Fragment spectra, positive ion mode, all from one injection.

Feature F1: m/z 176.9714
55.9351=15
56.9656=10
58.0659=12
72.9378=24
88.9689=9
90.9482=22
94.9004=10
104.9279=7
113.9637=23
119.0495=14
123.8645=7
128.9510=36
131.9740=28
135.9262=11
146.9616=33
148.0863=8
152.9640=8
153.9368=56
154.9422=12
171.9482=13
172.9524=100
Likely inorganic or metal-containing ion. Retention 722 s.

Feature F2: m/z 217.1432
69.0705=26 C5H9+
80.9484=57
81.0703=25 C6H9+
83.1097=18
95.0859=20 C7H11+
97.1014=18 C7H13+
109.1014=18 C8H13+
121.1013=100 C9H13+ loss of C2H8O4
135.1176=15 C10H15+ loss of CH6O4
139.1114=92 C9H15O+ loss of C2H6O3
140.0026=16
147.1159=17
153.9371=24
159.8034=16
217.1404=22
C11H21O4+; most likely C11H20O4 as [M+H]+. No structure assigned. Retention 464 s.
Ranked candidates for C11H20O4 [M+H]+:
  10-Methoxy-10-oxodecanoic acid, COC(=O)CCCCCCCCC(=O)O (14%)
  none of these (86%)

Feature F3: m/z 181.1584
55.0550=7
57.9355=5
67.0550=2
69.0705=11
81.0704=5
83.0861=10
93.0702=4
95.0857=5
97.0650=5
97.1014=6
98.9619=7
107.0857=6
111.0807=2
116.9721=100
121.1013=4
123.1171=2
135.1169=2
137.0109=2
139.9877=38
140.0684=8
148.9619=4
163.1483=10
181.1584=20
Ion formula C12H21O+; adduct and structure open. Some main peaks are unassigned, so the spectrum may be mixed. Retention 477 s.

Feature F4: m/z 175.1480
79.0547=4 C6H7+ loss of C7H12
81.0705=13 C6H9+ loss of C7H10
91.0546=9 C7H7+ loss of C6H12
92.9004=5
93.0702=13 C7H9+ loss of C6H10
95.0858=9 C7H11+ loss of C6H8
105.0705=18 C8H9+ loss of C5H10
107.0857=6 C8H11+ loss of C5H8
119.0856=33 C9H11+ loss of C4H8
133.1012=24 C10H13+ loss of C3H6
133.9293=6
147.1168=13 C11H15+ loss of C2H4
151.9394=34
169.9500=8
175.1480=100 C13H19+ (precursor)
Ion formula C13H19+; adduct and structure open. Retention 448 s.

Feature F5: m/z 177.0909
50.9714=3
58.0659=4
72.9378=3
91.0544=6 C7H7+ loss of C4H6O2
119.0493=11 C8H7O+ loss of C3H6O
121.0649=8 C8H9O+ loss of C3H4O
121.1012=4 C9H13+ loss of C2O2
145.0285=8
149.0958=16 C10H13O+ loss of CO
153.9365=20
177.0908=100 C11H13O2+ (precursor)
Ion formula C11H13O2+; adduct and structure open. Retention 497 s.
Ranked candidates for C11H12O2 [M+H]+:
  Allyl phenylacetate, C=CCOC(=O)Cc1ccccc1 (21%)
  3-(4-methoxyphenyl)-2-methylprop-2-enal, COc1ccc(C=C(C)C=O)cc1 (8%)
  none of these (71%)

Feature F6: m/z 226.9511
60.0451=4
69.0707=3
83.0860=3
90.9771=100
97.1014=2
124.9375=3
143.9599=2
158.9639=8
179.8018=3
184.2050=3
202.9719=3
Reads as salt cluster ion (C3HO4F3Na3+). Retention 711 s.

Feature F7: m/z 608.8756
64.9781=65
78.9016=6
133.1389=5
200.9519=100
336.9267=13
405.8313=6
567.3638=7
Likely inorganic or metal-containing ion. Retention 710 s.

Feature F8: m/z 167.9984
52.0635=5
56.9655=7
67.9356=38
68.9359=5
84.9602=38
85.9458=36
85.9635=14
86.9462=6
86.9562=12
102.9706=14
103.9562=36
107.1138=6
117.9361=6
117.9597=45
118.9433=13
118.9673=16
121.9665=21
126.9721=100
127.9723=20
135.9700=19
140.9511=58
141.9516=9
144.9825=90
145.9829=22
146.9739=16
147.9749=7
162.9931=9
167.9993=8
Likely inorganic or metal-containing ion. Retention 727 s.

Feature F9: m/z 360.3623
58.0658=9 C3H8N+
119.0857=100 C9H11+
148.8819=5
240.2681=17 C16H34N+
360.3628=49 C25H46N+ (precursor)
[M]+ of C25H46N; a weak lead is (4-ethylphenyl)methyl-dimethyl-tetradecylazanium, CCCCCCCCCCCCCC[N+](C)(C)Cc1ccc(CC)cc1 or something close to it. Retention 438 s.
Ranked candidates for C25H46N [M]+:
  (4-ethylphenyl)methyl-dimethyl-tetradecylazanium, CCCCCCCCCCCCCC[N+](C)(C)Cc1ccc(CC)cc1 (61%)
  none of these (39%)

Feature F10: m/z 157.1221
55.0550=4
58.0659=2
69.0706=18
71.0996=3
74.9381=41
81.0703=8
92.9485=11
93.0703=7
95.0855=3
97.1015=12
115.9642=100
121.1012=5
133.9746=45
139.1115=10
Ion formula C9H17O2+; adduct and structure open. This scan alone may not settle the call. Some main peaks are unassigned, so the spectrum may be mixed. Retention 487 s.

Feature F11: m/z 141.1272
55.0550=5 C4H7+ loss of C5H10O
57.0707=100 C4H9+ loss of C5H8O
58.0740=3
67.0549=11 C5H7+ loss of C4H10O
71.0862=51 C5H11+ loss of C4H6O
74.0971=5
79.0548=3
81.0704=31 C6H9+ loss of C3H8O
95.0860=9 C7H11+ loss of C2H6O
118.9675=13
123.0806=2
Ion formula C9H17O+; adduct and structure open. Retention 428 s.
Ranked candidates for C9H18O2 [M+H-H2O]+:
  Perlargonic acid, CCCCCCCCC(=O)O (30%)
  none of these (70%)

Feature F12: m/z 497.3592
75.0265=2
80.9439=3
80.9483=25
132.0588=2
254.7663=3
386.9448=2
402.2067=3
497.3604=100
Ion formula C30H50NaO4+; adduct and structure open. This ion alone may not settle the call. Retention 476 s.

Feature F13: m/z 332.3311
51.0730=5
58.0660=16 C3H8N+
91.0549=44 C7H7+
114.1096=7
119.0858=31 C9H11+
240.2683=17 C16H34N+ loss of C7H8
332.3312=100 C23H42N+ (precursor)
Tentative composition C23H42N+. Retention 426 s.
Ranked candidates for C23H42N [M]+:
  dodecyl-[(4-ethylphenyl)methyl]-dimethylazanium, CCCCCCCCCCCC[N+](C)(C)Cc1ccc(CC)cc1 (27%)
  Benzyl-dimethyl-tetradecylammonium, CCCCCCCCCCCCCC[N+](C)(C)Cc1ccccc1 (8%)
  dodecyl-dimethyl-(1-phenylpropan-2-yl)azanium, CCCCCCCCCCCC[N+](C)(C)C(C)Cc1ccccc1 (6%)
  none of these (59%)

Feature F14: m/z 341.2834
67.0549=6 C5H7+
81.0704=14 C6H9+
95.0859=13 C7H11+
107.0858=8 C8H11+
109.1013=12 C8H13+
111.0808=6 C7H11O+
121.1013=13 C9H13+
123.1165=7 C9H15+
133.1012=8 C10H13+
135.1170=17 C10H15+
145.1013=8 C11H13+
147.1164=7 C11H15+
149.1325=12 C11H17+
159.1168=12 C12H15+
161.1319=7 C12H17+
163.1470=7
173.1328=11 C13H17+
175.1477=10 C13H19+
187.1475=9 C14H19+
199.1483=6 C15H19+
201.1644=8 C15H21+
213.1634=18 C16H21+
215.1795=6 C16H23+
227.1794=11 C17H23+
241.1954=6 C18H25+
323.2723=88
324.2769=18
341.2836=100 C24H37O+ (precursor)
Ion formula C24H37O+; adduct and structure open. Retention 475 s.
Ranked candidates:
  CC(CCC=O)C1CCC2C3CCC4CC(O)CCC4(C)C3=CCC12C as [M+H-H2O]+ (4%)
  CC(=O)CCCC1CCC2C3CC=C4CC(O)CCC4(C)C3CCC12C as [M+H-H2O]+ (3%)
  Lithocholic acid, CC(CCC(=O)O)C1CCC2C3CCC4CC(O)CCC4(C)C3CCC12C as [M+H-2H2O]+ (3%)
  none of these (90%)

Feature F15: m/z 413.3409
55.0550=8 C4H7+
57.0706=7 C4H9+
69.0705=11 C5H9+
81.0706=9 C6H9+
83.0860=11 C6H11+
95.0860=15 C7H11+
97.1015=11 C7H13+
105.0702=6 C8H9+
109.1018=10 C8H13+
111.1172=7 C8H15+
121.0649=8 C8H9O+
121.1016=6 C9H13+
135.0805=9 C9H11O+
151.0751=59 C9H11O2+
159.0805=7 C11H11O+
165.0911=25 C10H13O2+
175.1109=11 C12H15O+
177.0910=11 C11H13O2+
189.0914=7 C12H13O2+
189.1276=7 C13H17O+
191.1063=25 C12H15O2+
205.1218=17 C13H17O2+
215.1431=11 C15H19O+
229.1581=14 C16H21O+
241.1577=7
247.1679=12
259.1687=13 C17H23O2+
413.3420=100 C28H45O2+ (precursor)
C28H45O2+; most likely C28H44O2 as [M+H]+. No structure assigned. Retention 464 s.
Ranked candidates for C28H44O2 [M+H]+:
  CC(C)=CCCC(C)CCCC(C)=CCCC1(C)CCc2cc(O)c(C)c(C)c2O1 (29%)
  CC=C(CCC(C)C1CCC2C3CCC4=C(O)C(=O)CC4(C)C3CCC12C)C(C)C (13%)
  CC(=CCCC1(C)CCc2c(C)c(O)cc(C)c2O1)CCC=C(C)CCCC(C)C (13%)
  C=CC(C(C)CCC=C(C)CCCC(C)C)C1(C)CCc2c(C)c(O)cc(C)c2O1 (3%)
  none of these (42%)

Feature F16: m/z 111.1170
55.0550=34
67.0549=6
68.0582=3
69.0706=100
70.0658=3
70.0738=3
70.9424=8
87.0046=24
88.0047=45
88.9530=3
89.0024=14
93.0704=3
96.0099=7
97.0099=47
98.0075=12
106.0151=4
Ion formula C8H15+; adduct and structure open. Retention 430 s.

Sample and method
Species: Rattus norvegicus
Acquired on: Q Exactive
Preparation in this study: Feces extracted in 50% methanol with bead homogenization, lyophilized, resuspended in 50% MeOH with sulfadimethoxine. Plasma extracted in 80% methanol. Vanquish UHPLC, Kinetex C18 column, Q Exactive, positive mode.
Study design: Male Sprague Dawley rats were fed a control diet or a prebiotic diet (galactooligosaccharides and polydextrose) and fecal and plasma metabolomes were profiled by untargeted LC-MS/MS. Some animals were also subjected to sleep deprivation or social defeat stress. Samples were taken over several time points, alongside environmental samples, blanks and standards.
This injection: treatment: control diet; extract: methanol-water methanol-water (1:1); latitude and longitude as deposited: 42.06 N, 87.67 W; method: C18 reverse phase, positive mode, Q Exactive; material: feces; time: time point 2; strain: Sprague Dawley
Data set: ONR Primary - Stool and Plasma
Repository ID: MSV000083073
